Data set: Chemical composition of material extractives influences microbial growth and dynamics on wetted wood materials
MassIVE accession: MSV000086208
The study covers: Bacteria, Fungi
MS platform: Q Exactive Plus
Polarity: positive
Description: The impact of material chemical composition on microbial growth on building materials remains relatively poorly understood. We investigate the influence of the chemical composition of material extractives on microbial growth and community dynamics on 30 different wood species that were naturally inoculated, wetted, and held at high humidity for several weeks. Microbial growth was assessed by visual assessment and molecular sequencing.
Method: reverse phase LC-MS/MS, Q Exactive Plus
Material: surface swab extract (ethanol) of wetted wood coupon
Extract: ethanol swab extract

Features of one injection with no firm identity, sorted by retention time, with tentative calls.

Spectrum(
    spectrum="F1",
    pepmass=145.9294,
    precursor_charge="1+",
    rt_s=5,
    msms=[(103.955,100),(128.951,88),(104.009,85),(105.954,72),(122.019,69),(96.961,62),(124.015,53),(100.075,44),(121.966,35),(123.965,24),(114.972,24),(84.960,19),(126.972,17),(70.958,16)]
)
Probably not a sample metabolite as such: iron adduct ion, FeC2H2O4+.

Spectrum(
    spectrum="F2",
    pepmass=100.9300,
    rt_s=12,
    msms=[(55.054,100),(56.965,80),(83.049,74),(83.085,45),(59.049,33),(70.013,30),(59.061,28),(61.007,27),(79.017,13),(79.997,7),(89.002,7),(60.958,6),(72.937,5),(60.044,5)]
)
Not annotated.

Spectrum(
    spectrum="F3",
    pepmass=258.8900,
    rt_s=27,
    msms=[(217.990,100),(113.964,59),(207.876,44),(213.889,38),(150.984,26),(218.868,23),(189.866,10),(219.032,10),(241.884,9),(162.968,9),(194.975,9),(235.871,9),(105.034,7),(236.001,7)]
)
Likely inorganic or metal-containing ion.

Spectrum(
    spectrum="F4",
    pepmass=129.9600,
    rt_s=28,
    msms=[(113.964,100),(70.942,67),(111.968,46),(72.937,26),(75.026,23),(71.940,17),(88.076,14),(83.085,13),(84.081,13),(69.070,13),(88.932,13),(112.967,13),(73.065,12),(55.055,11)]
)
Probably not a sample metabolite as such: iron adduct ion, FeC2H4NO2+. A better scan would help confirm this.

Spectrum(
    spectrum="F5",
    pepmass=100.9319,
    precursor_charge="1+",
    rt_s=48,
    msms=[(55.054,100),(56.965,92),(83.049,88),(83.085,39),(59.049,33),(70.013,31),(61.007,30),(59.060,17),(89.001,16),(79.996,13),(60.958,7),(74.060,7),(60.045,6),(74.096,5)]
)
Unassigned.

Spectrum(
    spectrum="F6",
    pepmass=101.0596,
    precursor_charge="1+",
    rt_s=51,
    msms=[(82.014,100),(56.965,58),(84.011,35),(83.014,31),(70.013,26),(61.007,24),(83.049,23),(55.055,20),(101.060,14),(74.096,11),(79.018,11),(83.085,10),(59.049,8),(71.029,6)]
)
C5H9O2+; most likely C5H8O2 as [M+H]+. No structure assigned. Much of the strong signal is not assigned to this ion.

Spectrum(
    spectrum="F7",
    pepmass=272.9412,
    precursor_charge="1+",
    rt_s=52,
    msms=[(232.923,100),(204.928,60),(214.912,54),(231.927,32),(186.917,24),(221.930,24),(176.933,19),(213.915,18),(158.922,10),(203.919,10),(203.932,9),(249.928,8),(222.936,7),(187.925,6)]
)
Likely inorganic or metal-containing ion.

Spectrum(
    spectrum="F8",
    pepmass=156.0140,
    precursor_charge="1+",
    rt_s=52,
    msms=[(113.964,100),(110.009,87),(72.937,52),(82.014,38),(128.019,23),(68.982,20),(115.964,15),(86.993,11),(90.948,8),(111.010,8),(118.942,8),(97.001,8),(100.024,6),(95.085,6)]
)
Neutral losses: CO to 128.019, CH2O2 to 110.009, C2H2O3 to 82.014.

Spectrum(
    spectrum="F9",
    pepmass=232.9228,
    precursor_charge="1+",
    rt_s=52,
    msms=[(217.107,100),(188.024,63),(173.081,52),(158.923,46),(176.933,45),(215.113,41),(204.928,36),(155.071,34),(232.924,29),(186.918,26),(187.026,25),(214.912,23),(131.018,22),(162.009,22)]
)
Neutral losses: H2O to 214.912, CO to 204.928, CH2O2 to 186.918, C2H2O3 to 158.923.

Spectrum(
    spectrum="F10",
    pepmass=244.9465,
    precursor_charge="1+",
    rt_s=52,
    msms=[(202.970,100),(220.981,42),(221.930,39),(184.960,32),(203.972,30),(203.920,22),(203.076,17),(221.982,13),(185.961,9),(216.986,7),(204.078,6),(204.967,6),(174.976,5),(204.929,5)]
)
Likely inorganic or metal-containing ion.

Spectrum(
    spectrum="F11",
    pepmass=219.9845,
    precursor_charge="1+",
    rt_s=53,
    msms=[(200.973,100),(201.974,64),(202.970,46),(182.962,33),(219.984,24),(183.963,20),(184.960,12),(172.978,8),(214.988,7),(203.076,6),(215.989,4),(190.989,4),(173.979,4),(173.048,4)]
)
Likely inorganic or metal-containing ion.

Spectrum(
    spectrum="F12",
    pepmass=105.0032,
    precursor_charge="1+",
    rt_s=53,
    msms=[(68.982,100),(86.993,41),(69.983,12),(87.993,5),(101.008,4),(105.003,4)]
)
Neutral losses: H2O to 86.993, 2 H2O to 68.982.

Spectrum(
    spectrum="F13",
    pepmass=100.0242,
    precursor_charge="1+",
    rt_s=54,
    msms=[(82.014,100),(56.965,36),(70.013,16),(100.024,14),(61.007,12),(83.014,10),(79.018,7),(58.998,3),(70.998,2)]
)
Probably not a sample metabolite as such: magnesium adduct ion, MgC2H6NO2+.

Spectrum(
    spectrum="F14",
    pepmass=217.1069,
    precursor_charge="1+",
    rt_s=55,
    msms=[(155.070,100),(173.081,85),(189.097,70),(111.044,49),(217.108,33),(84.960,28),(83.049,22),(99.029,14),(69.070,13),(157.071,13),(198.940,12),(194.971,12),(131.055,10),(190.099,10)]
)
Ion formula probably C9H14N4NaO+.

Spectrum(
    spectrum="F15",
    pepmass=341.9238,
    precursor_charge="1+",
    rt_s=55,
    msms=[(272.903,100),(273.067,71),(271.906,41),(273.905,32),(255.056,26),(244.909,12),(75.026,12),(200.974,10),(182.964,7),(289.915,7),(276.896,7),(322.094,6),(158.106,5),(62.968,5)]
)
Likely inorganic or metal-containing ion.

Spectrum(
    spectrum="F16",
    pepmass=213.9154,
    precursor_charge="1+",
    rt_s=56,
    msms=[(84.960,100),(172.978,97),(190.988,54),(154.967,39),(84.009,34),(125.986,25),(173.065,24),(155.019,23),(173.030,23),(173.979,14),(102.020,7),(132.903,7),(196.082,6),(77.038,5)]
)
No confident match or formula.

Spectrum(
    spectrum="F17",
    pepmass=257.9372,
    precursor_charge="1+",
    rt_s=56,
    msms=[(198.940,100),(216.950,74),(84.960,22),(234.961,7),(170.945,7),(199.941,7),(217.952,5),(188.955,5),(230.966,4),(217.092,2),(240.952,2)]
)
Likely inorganic or metal-containing ion.

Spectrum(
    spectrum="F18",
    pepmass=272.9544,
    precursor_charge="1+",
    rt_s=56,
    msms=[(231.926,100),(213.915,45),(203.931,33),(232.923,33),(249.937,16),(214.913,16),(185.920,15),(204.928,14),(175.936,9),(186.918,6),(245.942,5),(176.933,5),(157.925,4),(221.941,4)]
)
Likely inorganic or metal-containing ion.

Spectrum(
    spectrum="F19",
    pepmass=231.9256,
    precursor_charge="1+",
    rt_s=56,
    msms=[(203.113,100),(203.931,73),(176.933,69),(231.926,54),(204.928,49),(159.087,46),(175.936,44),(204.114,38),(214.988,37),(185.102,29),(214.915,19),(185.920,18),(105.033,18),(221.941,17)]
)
Ion formula probably C4H4NNaO3PS2+. Much of the strong signal is not assigned to this ion.

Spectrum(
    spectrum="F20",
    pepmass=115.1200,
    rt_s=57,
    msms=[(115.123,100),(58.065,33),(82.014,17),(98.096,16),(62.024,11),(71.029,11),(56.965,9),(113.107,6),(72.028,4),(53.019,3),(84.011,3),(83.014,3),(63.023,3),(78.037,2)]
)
Possibly a dimer of the ion at 58.065.

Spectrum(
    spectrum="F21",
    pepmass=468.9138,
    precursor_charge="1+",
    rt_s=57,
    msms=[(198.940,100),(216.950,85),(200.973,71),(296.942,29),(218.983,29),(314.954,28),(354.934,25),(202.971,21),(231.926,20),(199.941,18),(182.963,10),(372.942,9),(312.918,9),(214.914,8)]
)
Likely inorganic or metal-containing ion.

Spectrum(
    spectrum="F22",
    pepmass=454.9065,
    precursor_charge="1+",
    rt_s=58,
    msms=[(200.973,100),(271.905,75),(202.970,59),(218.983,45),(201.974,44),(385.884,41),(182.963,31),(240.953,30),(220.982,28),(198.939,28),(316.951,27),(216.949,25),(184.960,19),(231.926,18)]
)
Likely inorganic or metal-containing ion.

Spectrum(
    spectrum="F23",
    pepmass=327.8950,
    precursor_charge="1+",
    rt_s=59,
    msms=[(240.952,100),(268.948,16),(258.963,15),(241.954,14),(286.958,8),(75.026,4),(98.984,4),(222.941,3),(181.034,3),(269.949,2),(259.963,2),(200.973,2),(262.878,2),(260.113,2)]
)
Likely inorganic or metal-containing ion.

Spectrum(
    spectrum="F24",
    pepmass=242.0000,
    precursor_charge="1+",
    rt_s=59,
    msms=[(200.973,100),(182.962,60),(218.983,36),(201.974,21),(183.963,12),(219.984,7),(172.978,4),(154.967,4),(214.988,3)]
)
Likely inorganic or metal-containing ion.

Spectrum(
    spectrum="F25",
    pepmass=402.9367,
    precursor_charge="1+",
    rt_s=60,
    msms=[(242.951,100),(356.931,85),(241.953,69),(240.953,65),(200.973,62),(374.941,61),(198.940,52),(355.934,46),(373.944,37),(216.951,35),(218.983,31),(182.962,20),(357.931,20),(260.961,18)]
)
Likely inorganic or metal-containing ion.

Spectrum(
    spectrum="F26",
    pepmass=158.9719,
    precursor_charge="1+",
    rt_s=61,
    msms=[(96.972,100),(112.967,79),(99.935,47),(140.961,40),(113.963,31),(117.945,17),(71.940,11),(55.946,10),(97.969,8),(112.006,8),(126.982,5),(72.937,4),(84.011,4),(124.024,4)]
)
Likely inorganic or metal-containing ion.

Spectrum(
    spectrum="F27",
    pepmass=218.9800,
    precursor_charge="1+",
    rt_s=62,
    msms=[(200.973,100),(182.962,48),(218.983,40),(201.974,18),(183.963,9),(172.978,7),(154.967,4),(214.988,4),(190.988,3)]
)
Ranked ion formulas (unconfirmed): C3H9O7P2+ (score 0.26, explains 72%).

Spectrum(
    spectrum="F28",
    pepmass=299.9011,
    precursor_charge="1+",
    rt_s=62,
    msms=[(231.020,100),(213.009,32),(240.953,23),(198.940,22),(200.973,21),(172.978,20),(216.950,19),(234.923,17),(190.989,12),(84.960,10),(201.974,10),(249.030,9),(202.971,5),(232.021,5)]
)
Likely inorganic or metal-containing ion.

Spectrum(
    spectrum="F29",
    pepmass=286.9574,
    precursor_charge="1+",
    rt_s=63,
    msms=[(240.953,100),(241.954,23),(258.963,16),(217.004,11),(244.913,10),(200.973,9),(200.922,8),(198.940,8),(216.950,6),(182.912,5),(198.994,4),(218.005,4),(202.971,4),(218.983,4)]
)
Neutral losses: CO to 258.963, CH2O2 to 240.953.
